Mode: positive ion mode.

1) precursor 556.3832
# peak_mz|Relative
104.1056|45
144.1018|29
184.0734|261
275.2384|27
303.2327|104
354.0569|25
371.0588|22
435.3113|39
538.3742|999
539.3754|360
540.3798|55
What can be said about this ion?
Ion formula probably C30H54NO8+. Estimated probability 0.69. Elutes at 335 s.
Peaks:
  184.0734 = C9H12O4+•
  303.2327 = C20H31O2+
  538.3742 = C30H52NO7+

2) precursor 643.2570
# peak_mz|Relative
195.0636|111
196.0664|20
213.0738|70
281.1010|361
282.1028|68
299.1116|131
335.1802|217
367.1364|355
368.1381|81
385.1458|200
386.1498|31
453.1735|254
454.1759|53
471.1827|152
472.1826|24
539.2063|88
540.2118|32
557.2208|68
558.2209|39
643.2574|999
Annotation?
Ion formula C28H44NaO15+; adduct and structure open. Estimated probability 1.00. Elutes at 342 s.
Peaks:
  195.0636 = C8H12NaO4+
  213.0738 = C8H14NaO5+
  299.1116 = C14H19O7+
  335.1802 = C26H23+
  367.1364 = C16H24NaO8+
  385.1458 = C16H26NaO9+
  453.1735 = C20H30NaO10+
  471.1827 = C20H32NaO11+
  557.2208 = C24H38NaO13+
  643.2574 = C28H44NaO15+ (precursor)

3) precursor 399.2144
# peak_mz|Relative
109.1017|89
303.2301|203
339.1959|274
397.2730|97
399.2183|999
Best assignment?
Ion C22H32NaO5+, likely [M+Na]+ of C22H32O5; structure open. Estimated probability 0.72. Elutes at 358 s.
Peaks:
  109.1017 = C8H13+
  339.1959 = C22H27O3+
  399.2183 = C22H32NaO5+ (precursor)

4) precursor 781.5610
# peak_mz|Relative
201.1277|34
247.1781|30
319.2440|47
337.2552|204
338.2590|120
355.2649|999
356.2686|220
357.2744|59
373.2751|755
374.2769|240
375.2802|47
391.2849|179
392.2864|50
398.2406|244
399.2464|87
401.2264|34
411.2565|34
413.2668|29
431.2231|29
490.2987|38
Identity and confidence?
Ion formula C48H77O8+; adduct and structure open. This scan alone may not settle the call. Elutes at 363 s.

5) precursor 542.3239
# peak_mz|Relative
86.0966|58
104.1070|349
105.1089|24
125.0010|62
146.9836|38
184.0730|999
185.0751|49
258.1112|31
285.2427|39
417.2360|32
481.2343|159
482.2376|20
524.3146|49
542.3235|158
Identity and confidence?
Likely the lipid LPC 20:5 (C28H48NO7P, [M+H]+). Estimated probability 0.82. Elutes at 371 s.
Peaks:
  86.0966 = C5H12N+
  104.1070 = C5H14NO+
  184.0730 = C5H15NO4P+
  524.3146 = C28H47NO6P+
  542.3235 = C28H49NO7P+ (precursor)

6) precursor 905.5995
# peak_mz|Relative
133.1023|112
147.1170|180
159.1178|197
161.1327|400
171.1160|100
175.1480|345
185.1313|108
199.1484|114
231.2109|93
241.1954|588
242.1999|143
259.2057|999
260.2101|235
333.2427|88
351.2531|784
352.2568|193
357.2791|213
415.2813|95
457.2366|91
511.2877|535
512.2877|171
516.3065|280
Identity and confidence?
Fragments with one fitting formula: 161.1327 C12H17+, 147.1170 C11H15+. No formula scored well. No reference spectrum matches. Elutes at 379 s.

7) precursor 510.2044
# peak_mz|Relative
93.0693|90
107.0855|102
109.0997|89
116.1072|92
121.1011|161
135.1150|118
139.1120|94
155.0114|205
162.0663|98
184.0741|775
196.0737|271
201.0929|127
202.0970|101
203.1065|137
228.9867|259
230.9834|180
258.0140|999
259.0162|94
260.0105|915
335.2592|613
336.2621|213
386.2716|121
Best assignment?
Fragments with one fitting formula: 139.1120 C9H15O+, 121.1011 C9H13+, 116.1072 C6H14NO+, 107.0855 C8H11+. No formula scored well. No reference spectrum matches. Elutes at 404 s.

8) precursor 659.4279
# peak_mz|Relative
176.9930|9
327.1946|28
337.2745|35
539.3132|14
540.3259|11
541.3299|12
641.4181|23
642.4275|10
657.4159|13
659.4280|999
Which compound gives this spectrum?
Ion formula probably C40H60NaO6+. Estimated probability 0.50. Elutes at 415 s.
Peaks:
  327.1946 = C21H27O3+
  337.2745 = C21H37O3+
  541.3299 = C34H46NaO4+
  641.4181 = C40H58NaO5+
  642.4275 = C40H59NaO5+•
  659.4280 = C40H60NaO6+ (precursor)

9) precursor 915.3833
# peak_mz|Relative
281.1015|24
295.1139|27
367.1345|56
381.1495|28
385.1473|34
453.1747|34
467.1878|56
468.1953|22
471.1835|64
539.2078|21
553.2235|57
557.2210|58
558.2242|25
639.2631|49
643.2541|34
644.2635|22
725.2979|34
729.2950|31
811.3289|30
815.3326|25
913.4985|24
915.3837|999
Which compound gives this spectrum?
Ion C41H64NaO21+, likely [M+Na]+ of C41H64O21; structure open. This scan alone may not settle the call. Estimated probability 0.82. Elutes at 419 s.
Peaks:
  281.1015 = C14H17O6+
  367.1345 = C25H19O3+
  381.1495 = C26H21O3+
  385.1473 = C16H26NaO9+
  467.1878 = C21H32NaO10+
  468.1953 = C21H33NaO10+•
  471.1835 = C20H32NaO11+
  644.2635 = C28H45NaO15+•
  725.2979 = C33H50NaO16+
  915.3837 = C41H64NaO21+ (precursor)

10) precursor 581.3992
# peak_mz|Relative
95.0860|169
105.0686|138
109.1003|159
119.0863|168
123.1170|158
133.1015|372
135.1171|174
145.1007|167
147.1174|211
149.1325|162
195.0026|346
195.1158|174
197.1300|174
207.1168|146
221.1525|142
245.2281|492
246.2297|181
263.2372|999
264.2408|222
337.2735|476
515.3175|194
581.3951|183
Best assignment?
Ion formula probably C40H53O3+. This ion alone may not settle the call. Estimated probability 0.67. Elutes at 425 s.
Peaks:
  95.0860 = C7H11+
  109.1003 = C8H13+
  119.0863 = C9H11+
  123.1170 = C9H15+
  133.1015 = C10H13+
  135.1171 = C10H15+
  145.1007 = C11H13+
  147.1174 = C11H15+
  149.1325 = C11H17+
  207.1168 = C16H15+
  263.2372 = C18H31O+
  337.2735 = C21H37O3+
  581.3951 = C40H53O3+ (precursor)

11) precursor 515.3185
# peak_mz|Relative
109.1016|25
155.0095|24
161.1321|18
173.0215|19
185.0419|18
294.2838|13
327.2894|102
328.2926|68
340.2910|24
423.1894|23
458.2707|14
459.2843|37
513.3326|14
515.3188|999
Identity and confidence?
Fragments with one fitting formula: 161.1321 C12H17+, 109.1016 C8H13+. No formula scored well. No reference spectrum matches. Elutes at 428 s.

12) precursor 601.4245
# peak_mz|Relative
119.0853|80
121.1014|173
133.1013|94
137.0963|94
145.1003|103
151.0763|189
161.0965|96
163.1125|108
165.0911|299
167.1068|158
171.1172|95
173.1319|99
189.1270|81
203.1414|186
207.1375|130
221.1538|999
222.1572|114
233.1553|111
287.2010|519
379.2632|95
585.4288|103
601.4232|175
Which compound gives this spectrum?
Ion formula probably C40H57O4+. Estimated probability 0.87. Elutes at 428 s.
Peaks:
  119.0853 = C9H11+
  121.1014 = C9H13+
  133.1013 = C10H13+
  137.0963 = C9H13O+
  145.1003 = C11H13+
  151.0763 = C9H11O2+
  161.0965 = C11H13O+
  163.1125 = C11H15O+
  165.0911 = C10H13O2+
  167.1068 = C10H15O2+
  171.1172 = C13H15+
  173.1319 = C13H17+
  189.1270 = C13H17O+
  207.1375 = C13H19O2+
  221.1538 = C14H21O2+
  287.2010 = C19H27O2+
  379.2632 = C26H35O2+
  601.4232 = C40H57O4+ (precursor)

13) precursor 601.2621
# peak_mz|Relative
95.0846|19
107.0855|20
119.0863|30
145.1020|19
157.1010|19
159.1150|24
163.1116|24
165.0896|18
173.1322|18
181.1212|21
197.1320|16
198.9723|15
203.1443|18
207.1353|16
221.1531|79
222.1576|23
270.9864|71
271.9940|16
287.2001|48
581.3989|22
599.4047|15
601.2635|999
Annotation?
Ion formula probably C30H42NaO11+. Estimated probability 0.77. Elutes at 442 s.
Peaks:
  95.0846 = C7H11+
  107.0855 = C8H11+
  119.0863 = C9H11+
  145.1020 = C11H13+
  157.1010 = C12H13+
  163.1116 = C11H15O+
  165.0896 = C8H14NaO2+
  173.1322 = C13H17+
  197.1320 = C15H17+
  198.9723 = C3H3O10+
  207.1353 = C11H20NaO2+
  221.1531 = C14H21O2+
  287.2001 = C19H27O2+
  601.2635 = C30H42NaO11+ (precursor)

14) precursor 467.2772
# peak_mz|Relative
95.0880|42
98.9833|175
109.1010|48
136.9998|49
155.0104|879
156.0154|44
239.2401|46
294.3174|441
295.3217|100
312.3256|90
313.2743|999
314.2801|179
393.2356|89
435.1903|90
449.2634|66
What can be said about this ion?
Likely the lipid LPG 16:0 (C22H45O9P, [M+H-H2O]+). Estimated probability 0.89. Elutes at 449 s.
Peaks:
  98.9833 = H4O4P+
  109.1010 = C8H13+
  136.9998 = C3H6O4P+
  155.0104 = C3H8O5P+
  313.2743 = C19H37O3+

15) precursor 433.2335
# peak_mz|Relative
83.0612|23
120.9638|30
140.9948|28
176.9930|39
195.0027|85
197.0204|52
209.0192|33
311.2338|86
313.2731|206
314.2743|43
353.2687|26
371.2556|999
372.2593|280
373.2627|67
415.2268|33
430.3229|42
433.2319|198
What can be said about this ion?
Ion formula probably C19H39NaO7P+. Some main peaks are unassigned, so the spectrum may be mixed. Elutes at 460 s.

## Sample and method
Sample origin: Kyphosus
Acquired on: maXis
Study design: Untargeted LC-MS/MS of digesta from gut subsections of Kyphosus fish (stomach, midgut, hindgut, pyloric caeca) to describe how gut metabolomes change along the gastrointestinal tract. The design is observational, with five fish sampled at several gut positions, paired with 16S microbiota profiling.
Preparation in this study: Digesta homogenized in 50% MeOH/H2O (1:20 w/v), extracted at 4 C, dried, reconstituted with sulfadimethoxine internal standard. Kinetex polar C18 column, water/acetonitrile with 0.1% formic acid, Bruker maXis HD qToF, ESI positive, DDA.
Gut section: midgut 4
Method: polar C18, ESI positive, DDA, maXis HD
Extract: 50% MeOH/H2O
Material: gut digesta
Project: Fishgut Samples from Kona June 2019
Keywords: fish, gut, GI tract, pyloric caecum, stomach
